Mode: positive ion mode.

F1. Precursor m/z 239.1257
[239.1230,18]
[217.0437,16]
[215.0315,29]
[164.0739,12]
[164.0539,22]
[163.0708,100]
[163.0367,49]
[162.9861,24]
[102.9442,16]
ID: The ion is C13H19O4+. This scan alone may not settle the call. Much of the strong signal is not assigned to this ion. Retention 2.1 min.

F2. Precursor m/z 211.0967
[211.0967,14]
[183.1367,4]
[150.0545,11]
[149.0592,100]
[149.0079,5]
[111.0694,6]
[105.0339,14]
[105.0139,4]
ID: Likely 2-(2-Hydroxyethoxy)ethyl benzoate, O=C(OCCOCCO)c1ccccc1 (C11H14O4, [M+H]+). Class: Benzene and substituted derivatives. (p = 0.80). Retention 2.0 min.
Annotated peaks: 211.0967: precursor | 149.0592: C9H9O2+ (piece *CCOC(=O)c1ccccc1) | 105.0339: C7H5O+ benzoyl
Candidates for C11H14O4 [M+H]+, with the chance of each: 2-(2-Hydroxyethoxy)ethyl benzoate, O=C(OCCOCCO)c1ccccc1 0.80 | not listed 0.20

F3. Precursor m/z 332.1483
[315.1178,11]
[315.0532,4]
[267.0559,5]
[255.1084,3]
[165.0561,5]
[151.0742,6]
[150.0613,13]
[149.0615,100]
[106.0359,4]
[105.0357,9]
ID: Likely formula C18H18O5 ([M+NH4]+, ion C18H22NO5+). This scan alone may not settle the call. (p = 0.86). Retention 2.0 min.
Annotated peaks: 165.0561: C9H9O3+ | 151.0742: C9H11O2+ | 149.0615: C9H9O2+
Candidates for C18H18O5 [M+NH4]+, with the chance of each: Diethylene glycol dibenzoate, O=C(OCCOCCOC(=O)c1ccccc1)c1ccccc1 0.43 | not listed 0.57

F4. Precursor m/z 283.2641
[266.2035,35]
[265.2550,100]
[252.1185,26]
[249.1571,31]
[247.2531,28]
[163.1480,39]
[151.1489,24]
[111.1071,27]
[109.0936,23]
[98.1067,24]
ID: Ion formula probably C18H35O2+. Much of the strong signal is not assigned to this ion. Retention 2.1 min.

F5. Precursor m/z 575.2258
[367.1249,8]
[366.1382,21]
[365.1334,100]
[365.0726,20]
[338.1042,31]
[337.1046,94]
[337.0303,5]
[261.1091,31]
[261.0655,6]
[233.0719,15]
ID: Likely formula C31H36O9 ([M+Na]+, ion C31H36NaO9+). This scan alone may not settle the call. (p = 0.74). Retention 2.0 min.
Annotated peaks: 365.1334: C20H22NaO5+ | 337.0303: C16H10NaO7+ | 261.1091: C13H18NaO4+

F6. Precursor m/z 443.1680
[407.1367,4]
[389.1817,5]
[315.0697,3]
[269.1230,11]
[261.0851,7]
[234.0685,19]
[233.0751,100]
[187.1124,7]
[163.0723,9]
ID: The ion is C22H28NaO8+. This scan alone may not settle the call. Much of the strong signal is not assigned to this ion. Retention 1.7 min.

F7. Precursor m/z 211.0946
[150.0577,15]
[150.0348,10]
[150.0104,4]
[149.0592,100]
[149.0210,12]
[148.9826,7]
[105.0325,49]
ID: Likely 2-(2-Hydroxyethoxy)ethyl benzoate, O=C(OCCOCCO)c1ccccc1 (C11H14O4, [M+H]+). This scan alone may not settle the call. (p = 0.77). Retention 2.0 min.
Annotated peaks: 149.0592: C9H9O2+ (piece *CCOC(=O)c1ccccc1) | 105.0325: C7H5O+ benzoyl
Candidates for C11H14O4 [M+H]+, with the chance of each: 2-(2-Hydroxyethoxy)ethyl benzoate, O=C(OCCOCCO)c1ccccc1 0.77 | not listed 0.23

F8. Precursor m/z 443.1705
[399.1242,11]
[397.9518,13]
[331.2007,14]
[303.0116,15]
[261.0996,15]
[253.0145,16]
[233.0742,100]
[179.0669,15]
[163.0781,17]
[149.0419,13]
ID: Ion formula probably C22H28NaO8+. This scan alone may not settle the call. Much of the strong signal is not assigned to this ion. Retention 1.5 min.

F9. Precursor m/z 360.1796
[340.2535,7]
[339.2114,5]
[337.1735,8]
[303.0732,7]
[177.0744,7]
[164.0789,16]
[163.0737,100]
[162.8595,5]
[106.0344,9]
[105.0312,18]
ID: Tentatively Di(propylene glycol) dibenzoate, CC(COCC(C)OC(=O)c1ccccc1)OC(=O)c1ccccc1 or a related isomer (C20H22O5, [M+NH4]+). This scan alone may not settle the call. (p = 0.60). Retention 1.5 min.
Annotated peaks: 177.0744: C7H13O5+ | 163.0737: C10H11O2+
Candidates for C20H22O5 [M+NH4]+, with the chance of each: Di(propylene glycol) dibenzoate, CC(COCC(C)OC(=O)c1ccccc1)OC(=O)c1ccccc1 0.26 | 2-(2-benzoyloxypropoxy)propyl benzoate, CC(COC(=O)c1ccccc1)OCC(C)OC(=O)c1ccccc1 0.09 | 2-(1-benzoyloxypropan-2-yloxy)propyl benzoate, CC(COC(=O)c1ccccc1)OC(C)COC(=O)c1ccccc1 0.08 | 3-(3-benzoyloxypropoxy)propyl benzoate, O=C(OCCCOCCCOC(=O)c1ccccc1)c1ccccc1 0.06 | not listed 0.51

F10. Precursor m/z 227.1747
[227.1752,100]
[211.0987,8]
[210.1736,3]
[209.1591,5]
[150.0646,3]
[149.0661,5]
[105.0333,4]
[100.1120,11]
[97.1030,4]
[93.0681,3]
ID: Ion formula probably C12H23N2O2+. This spectrum alone may not be enough to confirm it. Retention 1.8 min.

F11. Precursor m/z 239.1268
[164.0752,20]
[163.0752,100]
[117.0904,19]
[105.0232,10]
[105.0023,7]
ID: Likely formula C13H18O4 ([M+H]+, ion C13H19O4+). This scan alone may not settle the call. (p = 0.92). Retention 1.5 min.
Annotated peaks: 163.0752: C10H11O2+ (C3H8O2 lost) | 117.0904: C6H13O2+
Candidates for C13H18O4 [M+H]+, with the chance of each: 1-(2-hydroxypropoxy)propan-2-yl benzoate, CC(O)COCC(C)OC(=O)c1ccccc1 0.30 | 3-(3-hydroxypropoxy)propyl benzoate, O=C(OCCCOCCCO)c1ccccc1 0.11 | 2-(2-hydroxypropoxy)propyl benzoate, CC(O)COC(C)COC(=O)c1ccccc1 0.05 | 1-(1-hydroxypropan-2-yloxy)propan-2-yl benzoate, CC(CO)OCC(C)OC(=O)c1ccccc1 0.05 | 2-(1-hydroxypropan-2-yloxy)propyl benzoate, CC(CO)OC(C)COC(=O)c1ccccc1 0.03 | not listed 0.46

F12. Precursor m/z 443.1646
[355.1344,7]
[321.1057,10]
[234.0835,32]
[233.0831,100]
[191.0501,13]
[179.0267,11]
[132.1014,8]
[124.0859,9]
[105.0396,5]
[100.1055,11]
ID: The ion is C22H28NaO8+. This scan alone may not settle the call. (p = 0.93). Retention 1.8 min.
Annotated peaks: 233.0831: C13H13O4+
Candidates for C11H14O4 [2M+Na]+, with the chance of each: Methylxanthoxylin, COc1cc(OC)c(C(C)=O)c(O)c1C 0.19 | not listed 0.81

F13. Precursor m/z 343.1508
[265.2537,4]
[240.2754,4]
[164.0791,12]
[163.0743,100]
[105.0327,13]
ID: Tentatively Di(propylene glycol) dibenzoate, CC(COCC(C)OC(=O)c1ccccc1)OC(=O)c1ccccc1 (C20H22O5, [M+H]+). Class: Benzene and substituted derivatives. This scan alone may not settle the call. (p = 0.54). Retention 2.0 min.
Annotated peaks: 163.0743: C10H11O2+ | 105.0327: C7H5O+
Candidates for C20H22O5 [M+H]+, with the chance of each: Di(propylene glycol) dibenzoate, CC(COCC(C)OC(=O)c1ccccc1)OC(=O)c1ccccc1 0.54 | 2-(2-benzoyloxypropoxy)propyl benzoate, CC(COC(=O)c1ccccc1)OCC(C)OC(=O)c1ccccc1 0.18 | 3-(3-benzoyloxypropoxy)propyl benzoate, O=C(OCCCOCCCOC(=O)c1ccccc1)c1ccccc1 0.06 | 2-(1-benzoyloxypropan-2-yloxy)propyl benzoate, CC(COC(=O)c1ccccc1)OC(C)COC(=O)c1ccccc1 0.06 | not listed 0.16

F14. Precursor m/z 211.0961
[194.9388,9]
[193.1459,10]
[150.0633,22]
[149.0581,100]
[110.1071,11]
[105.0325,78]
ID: Likely 2-(2-Hydroxyethoxy)ethyl benzoate, O=C(OCCOCCO)c1ccccc1 (C11H14O4, [M+H]+). Class: Benzene and substituted derivatives. (p = 0.75). Retention 2.0 min.
Annotated peaks: 149.0581: C9H9O2+ (piece *CCOC(=O)c1ccccc1) | 105.0325: C7H5O+ benzoyl
Candidates for C11H14O4 [M+H]+, with the chance of each: 2-(2-Hydroxyethoxy)ethyl benzoate, O=C(OCCOCCO)c1ccccc1 0.75 | not listed 0.25

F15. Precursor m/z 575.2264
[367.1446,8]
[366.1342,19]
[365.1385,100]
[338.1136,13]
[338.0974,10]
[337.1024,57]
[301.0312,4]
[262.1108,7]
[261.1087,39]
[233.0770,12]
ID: Likely formula C31H36O9 ([M+Na]+, ion C31H36NaO9+). (p = 0.78). Retention 2.0 min.
Annotated peaks: 337.1024: C18H18NaO5+ | 261.1087: C13H18NaO4+ | 233.0770: C11H14NaO4+

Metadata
Acquired on: maXis
This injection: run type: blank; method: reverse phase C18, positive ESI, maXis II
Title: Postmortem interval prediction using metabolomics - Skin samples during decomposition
